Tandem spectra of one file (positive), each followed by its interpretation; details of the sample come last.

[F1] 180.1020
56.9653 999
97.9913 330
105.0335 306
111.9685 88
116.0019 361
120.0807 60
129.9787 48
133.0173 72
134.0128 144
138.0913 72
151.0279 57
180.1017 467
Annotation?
Ion formula C10H14NO2+; adduct and structure open. A better scan would help confirm this. Some main peaks are unassigned, so the spectrum may be mixed. tR 4.2 min.

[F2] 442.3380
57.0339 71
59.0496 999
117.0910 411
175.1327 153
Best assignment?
[M+NH4]+ of C21H44O8, probably PPG (7), CC(O)COC(C)COC(C)COC(C)COC(C)COC(C)COC(C)CO. Class: Organooxygen compounds. Confidence 0.85. tR 4.2 min.
Peak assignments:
  m/z 57.0339 C3H5O+
  m/z 59.0496 C3H7O+
  m/z 117.0910 C6H13O2+
  m/z 175.1327 C9H19O3+
Chance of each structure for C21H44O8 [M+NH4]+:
  PPG (7), CC(O)COC(C)COC(C)COC(C)COC(C)COC(C)COC(C)CO (85%)
  CC(O)COCC(C)OCC(C)OCC(C)OCC(C)OCC(C)OCC(C)O (3%)
  other (12%)

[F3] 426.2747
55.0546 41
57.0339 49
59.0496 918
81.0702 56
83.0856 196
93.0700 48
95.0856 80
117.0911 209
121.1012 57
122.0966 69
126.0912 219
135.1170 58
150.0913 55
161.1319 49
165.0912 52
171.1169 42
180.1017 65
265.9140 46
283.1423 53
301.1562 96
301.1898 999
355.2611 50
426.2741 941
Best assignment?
Low-mass fragments fit 135.1170 C10H15+, 122.0966 C8H12N+, 121.1012 C9H13+, 117.0911 C6H13O2+, 95.0856 C7H11+, 83.0856 C6H11+, 81.0702 C6H9+, 59.0496 C3H7O+. Ranked ion formulas (unconfirmed): C25H36N3O3+ (score 0.40, explains 94%). tR 4.2 min.

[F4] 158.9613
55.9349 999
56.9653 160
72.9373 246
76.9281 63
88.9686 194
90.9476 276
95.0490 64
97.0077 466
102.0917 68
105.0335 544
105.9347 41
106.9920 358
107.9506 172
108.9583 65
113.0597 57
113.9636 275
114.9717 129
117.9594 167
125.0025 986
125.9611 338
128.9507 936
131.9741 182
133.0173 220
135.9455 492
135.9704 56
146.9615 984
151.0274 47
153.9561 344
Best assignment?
Reads as inorganic or metal-containing ion. Confidence 0.80. tR 4.2 min.

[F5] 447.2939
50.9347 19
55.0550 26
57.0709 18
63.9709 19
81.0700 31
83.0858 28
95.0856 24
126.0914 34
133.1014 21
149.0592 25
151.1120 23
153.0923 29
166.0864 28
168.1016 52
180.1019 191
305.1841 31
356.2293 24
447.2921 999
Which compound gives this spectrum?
Tentative composition C21H44NaO8+. This ion alone may not settle the call. tR 4.2 min.

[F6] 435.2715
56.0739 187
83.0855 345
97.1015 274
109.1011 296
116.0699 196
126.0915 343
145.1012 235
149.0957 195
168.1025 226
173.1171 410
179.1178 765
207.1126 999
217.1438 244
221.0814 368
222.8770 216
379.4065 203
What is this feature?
Low-mass fragments fit 145.1012 C11H13+, 126.0915 C7H12NO+, 116.0699 C5H10NO2+, 109.1011 C8H13+, 97.1015 C7H13+, 83.0855 C6H11+. tR 4.2 min.

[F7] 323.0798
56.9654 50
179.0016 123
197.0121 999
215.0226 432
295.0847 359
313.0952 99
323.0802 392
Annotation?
Reads as metal adduct ion. Confidence 0.71. tR 4.2 min.

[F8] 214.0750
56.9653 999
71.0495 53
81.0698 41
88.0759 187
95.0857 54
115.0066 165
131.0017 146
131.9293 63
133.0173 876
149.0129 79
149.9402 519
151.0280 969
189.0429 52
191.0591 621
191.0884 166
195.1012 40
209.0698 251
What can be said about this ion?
Likely calcium adduct ion: CaC8H16NO3+. Confidence 0.81. tR 4.2 min.

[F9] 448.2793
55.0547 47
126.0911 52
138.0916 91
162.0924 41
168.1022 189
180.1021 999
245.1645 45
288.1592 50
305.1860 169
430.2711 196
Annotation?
Tentative composition C24H38N3O5+. Confidence 0.61. tR 4.2 min.
Peak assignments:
  m/z 55.0547 C4H7+
  m/z 126.0911 C7H12NO+
  m/z 138.0916 C8H12NO+
  m/z 168.1022 C9H14NO2+
  m/z 180.1021 C10H14NO2+
  m/z 245.1645 C15H21N2O+
  m/z 288.1592 C17H22NO3+
  m/z 305.1860 C17H25N2O3+
  m/z 430.2711 C24H36N3O4+

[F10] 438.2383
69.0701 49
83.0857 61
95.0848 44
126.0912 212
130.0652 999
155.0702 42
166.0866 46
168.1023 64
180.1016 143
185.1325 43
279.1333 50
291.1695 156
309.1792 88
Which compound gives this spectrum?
Ion C25H32N3O4+, likely [M+H]+ of C25H31N3O4; structure open. Confidence 0.73. tR 4.2 min.
Peak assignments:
  m/z 69.0701 C5H9+
  m/z 83.0857 C6H11+
  m/z 95.0848 C7H11+
  m/z 126.0912 C7H12NO+
  m/z 130.0652 C9H8N+
  m/z 155.0702 C8H11O3+
  m/z 166.0866 C9H12NO2+
  m/z 168.1023 C9H14NO2+
  m/z 180.1016 C10H14NO2+
  m/z 185.1325 C14H17+
  m/z 279.1333 C14H19N2O4+
  m/z 291.1695 C16H23N2O3+
  m/z 309.1792 C16H25N2O4+

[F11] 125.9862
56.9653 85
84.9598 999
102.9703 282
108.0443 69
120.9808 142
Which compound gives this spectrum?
Likely calcium adduct ion: CaC3H4NO2+. Confidence 0.65. tR 4.3 min.

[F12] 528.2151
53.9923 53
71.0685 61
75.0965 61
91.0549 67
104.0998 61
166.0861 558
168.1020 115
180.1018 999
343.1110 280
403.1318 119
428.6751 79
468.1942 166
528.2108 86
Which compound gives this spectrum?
Mass differences fit C2H4O2 to 468.1942. Low-mass fragments fit 91.0549 C7H7+. Ranked ion formulas (unconfirmed): C28H35NO7P+ (score 0.33, explains 74%); C35H30NO4+ (score 0.23, explains 74%). tR 4.3 min.

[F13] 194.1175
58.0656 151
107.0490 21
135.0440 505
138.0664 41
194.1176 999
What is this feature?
Tentatively (4-carboxyphenyl)methyl-trimethylazanium, C[N+](C)(C)Cc1ccc(C(=O)O)cc1 or a related isomer (C11H16NO2, [M]+). Confidence 0.52. tR 4.3 min.
Peak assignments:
  m/z 58.0656 C3H8N+
  m/z 107.0490 C7H7O+
  m/z 135.0440 C8H7O2+
  m/z 194.1176 precursor
Chance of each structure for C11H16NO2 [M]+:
  (4-carboxyphenyl)methyl-trimethylazanium, C[N+](C)(C)Cc1ccc(C(=O)O)cc1 (47%)
  (3-carboxyphenyl)methyl-trimethylazanium, C[N+](C)(C)Cc1cccc(C(=O)O)c1 (6%)
  other (47%)

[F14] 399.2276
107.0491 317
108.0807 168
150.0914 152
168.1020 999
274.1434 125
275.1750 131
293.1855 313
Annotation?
Ion C23H31N2O4+, likely [M+H]+ of C23H30N2O4; structure open. Confidence 0.85. tR 4.3 min.
Peak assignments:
  m/z 107.0491 C7H7O+
  m/z 108.0807 C7H10N+
  m/z 150.0914 C9H12NO+
  m/z 168.1020 C9H14NO2+
  m/z 274.1434 C16H20NO3+
  m/z 275.1750 C16H23N2O2+
  m/z 293.1855 C16H25N2O3+

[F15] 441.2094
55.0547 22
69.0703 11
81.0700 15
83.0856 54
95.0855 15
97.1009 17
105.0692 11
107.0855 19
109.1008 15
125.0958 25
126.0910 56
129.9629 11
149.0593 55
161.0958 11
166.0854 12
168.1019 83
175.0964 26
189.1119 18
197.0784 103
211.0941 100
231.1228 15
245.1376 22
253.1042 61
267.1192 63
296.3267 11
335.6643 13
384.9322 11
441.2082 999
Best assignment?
Tentative composition C20H34NaO9+. tR 4.3 min.
Peak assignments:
  m/z 55.0547 C4H7+
  m/z 69.0703 C5H9+
  m/z 81.0700 C6H9+
  m/z 83.0856 C6H11+
  m/z 95.0855 C7H11+
  m/z 97.1009 C7H13+
  m/z 105.0692 C8H9+
  m/z 107.0855 C8H11+
  m/z 109.1008 C8H13+
  m/z 125.0958 C8H13O+
  m/z 149.0593 C9H9O2+
  m/z 161.0958 C11H13O+
  m/z 175.0964 C8H15O4+
  m/z 189.1119 C9H17O4+
  m/z 197.0784 C8H14NaO4+
  m/z 211.0941 C9H16NaO4+
  m/z 231.1228 C11H19O5+
  m/z 245.1376 C12H21O5+
  m/z 253.1042 C11H18NaO5+
  m/z 267.1192 C12H20NaO5+
  m/z 441.2082 precursor

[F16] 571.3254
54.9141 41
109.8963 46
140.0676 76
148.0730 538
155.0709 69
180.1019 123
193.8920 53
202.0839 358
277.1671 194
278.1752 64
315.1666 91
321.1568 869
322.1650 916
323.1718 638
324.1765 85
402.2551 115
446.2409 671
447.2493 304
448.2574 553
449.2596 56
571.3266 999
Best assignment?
Tentative composition C32H44N4NaO4+. Confidence 0.66. tR 4.3 min.
Peak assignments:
  m/z 148.0730 C7H11NNaO+
  m/z 155.0709 C8H11O3+
  m/z 180.1019 C10H14NO2+
  m/z 202.0839 C10H13NNaO2+
  m/z 278.1752 C16H24NO3+
  m/z 315.1666 C16H24N2NaO3+
  m/z 402.2551 C26H32N3O+
  m/z 446.2409 C25H33N3NaO3+
  m/z 447.2493 C27H36NaO4+
  m/z 571.3266 precursor

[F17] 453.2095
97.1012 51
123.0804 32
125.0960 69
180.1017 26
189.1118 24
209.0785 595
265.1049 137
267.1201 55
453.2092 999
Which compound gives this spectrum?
Ion C21H34NaO9+, likely [M+Na]+ of C21H34O9; structure open. Confidence 0.87. tR 4.3 min.
Peak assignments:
  m/z 97.1012 C7H13+
  m/z 123.0804 C8H11O+
  m/z 125.0960 C8H13O+
  m/z 189.1118 C9H17O4+
  m/z 209.0785 C9H14NaO4+
  m/z 265.1049 C12H18NaO5+
  m/z 267.1201 C12H20NaO5+
  m/z 453.2092 precursor

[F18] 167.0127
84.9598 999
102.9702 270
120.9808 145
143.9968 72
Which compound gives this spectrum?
Likely calcium adduct ion: CaC5H7N2O2+. Confidence 0.89. tR 4.4 min.

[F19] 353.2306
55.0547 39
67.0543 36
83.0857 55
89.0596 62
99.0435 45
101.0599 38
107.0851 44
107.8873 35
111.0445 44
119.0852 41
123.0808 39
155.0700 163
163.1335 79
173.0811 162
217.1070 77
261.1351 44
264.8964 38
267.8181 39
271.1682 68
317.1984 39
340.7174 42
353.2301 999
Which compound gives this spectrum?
Tentative composition C20H33O5+. A better scan would help confirm this. Confidence 0.64. tR 4.4 min.
Peak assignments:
  m/z 55.0547 C4H7+
  m/z 67.0543 C5H7+
  m/z 83.0857 C6H11+
  m/z 99.0435 C5H7O2+
  m/z 101.0599 C5H9O2+
  m/z 107.0851 C8H11+
  m/z 111.0445 C6H7O2+
  m/z 119.0852 C9H11+
  m/z 123.0808 C8H11O+
  m/z 155.0700 C8H11O3+
  m/z 163.1335 C8H19O3+
  m/z 173.0811 C8H13O4+
  m/z 217.1070 C10H17O5+
  m/z 271.1682 C18H23O2+
  m/z 353.2301 precursor

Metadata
Organism or sample type: Homo sapiens
Acquired on: Q Exactive
Preparation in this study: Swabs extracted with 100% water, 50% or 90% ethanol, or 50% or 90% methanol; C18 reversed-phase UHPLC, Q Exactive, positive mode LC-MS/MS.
Method: C18 RP-UHPLC Q Exactive positive
Dose: 50 mg feces
Dilution factor: DF10
Material: feces
Title: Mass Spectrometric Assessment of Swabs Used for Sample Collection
Keywords: Swab, metabolomics, GNPS, feces
